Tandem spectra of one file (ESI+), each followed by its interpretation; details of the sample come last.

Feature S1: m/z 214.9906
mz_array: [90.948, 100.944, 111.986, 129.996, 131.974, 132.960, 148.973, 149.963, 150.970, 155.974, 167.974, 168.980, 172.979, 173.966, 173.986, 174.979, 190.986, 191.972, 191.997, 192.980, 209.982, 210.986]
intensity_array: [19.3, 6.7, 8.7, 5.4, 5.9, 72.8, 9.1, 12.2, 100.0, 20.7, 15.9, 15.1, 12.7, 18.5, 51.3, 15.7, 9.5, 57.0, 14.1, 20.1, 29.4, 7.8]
Likely inorganic or metal-containing ion. tR 901 s.

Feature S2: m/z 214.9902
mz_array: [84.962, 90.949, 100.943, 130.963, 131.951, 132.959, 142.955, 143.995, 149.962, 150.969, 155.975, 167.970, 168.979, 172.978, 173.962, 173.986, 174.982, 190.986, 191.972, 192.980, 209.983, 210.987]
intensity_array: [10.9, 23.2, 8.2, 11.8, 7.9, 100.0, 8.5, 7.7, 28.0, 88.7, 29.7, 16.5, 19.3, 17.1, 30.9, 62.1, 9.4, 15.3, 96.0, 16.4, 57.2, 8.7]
Likely inorganic or metal-containing ion. tR 899 s.

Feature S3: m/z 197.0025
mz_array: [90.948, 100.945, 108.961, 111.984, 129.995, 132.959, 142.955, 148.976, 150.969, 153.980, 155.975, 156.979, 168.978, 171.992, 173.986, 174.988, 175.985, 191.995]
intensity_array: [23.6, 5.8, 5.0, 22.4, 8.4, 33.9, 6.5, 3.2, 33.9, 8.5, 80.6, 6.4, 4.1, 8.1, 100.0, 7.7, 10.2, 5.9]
Likely inorganic or metal-containing ion. tR 901 s.

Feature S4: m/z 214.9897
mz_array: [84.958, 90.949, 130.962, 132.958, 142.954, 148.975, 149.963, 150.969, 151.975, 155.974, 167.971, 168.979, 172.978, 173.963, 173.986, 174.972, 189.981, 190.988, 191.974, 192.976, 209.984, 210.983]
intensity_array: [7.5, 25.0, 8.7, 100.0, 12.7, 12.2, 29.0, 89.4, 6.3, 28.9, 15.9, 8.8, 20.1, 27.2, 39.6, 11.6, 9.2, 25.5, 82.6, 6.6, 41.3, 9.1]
Likely inorganic or metal-containing ion. tR 900 s.

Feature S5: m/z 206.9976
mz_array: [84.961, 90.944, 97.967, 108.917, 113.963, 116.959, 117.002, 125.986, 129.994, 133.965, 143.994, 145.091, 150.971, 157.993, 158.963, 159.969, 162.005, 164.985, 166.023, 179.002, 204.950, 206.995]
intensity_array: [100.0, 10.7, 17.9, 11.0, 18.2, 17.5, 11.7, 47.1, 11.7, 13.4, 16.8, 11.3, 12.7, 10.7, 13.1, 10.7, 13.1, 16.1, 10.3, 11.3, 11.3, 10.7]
Precursor loses CO to 179.002, C2H2O to 164.985. Ranked ion formulas (unconfirmed): C8H9Cl2O2+ 0.25. tR 898 s.

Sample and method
Sample origin: Mus musculus
Instrument: maXis
Run details: health: autism spectrum disorder model
Data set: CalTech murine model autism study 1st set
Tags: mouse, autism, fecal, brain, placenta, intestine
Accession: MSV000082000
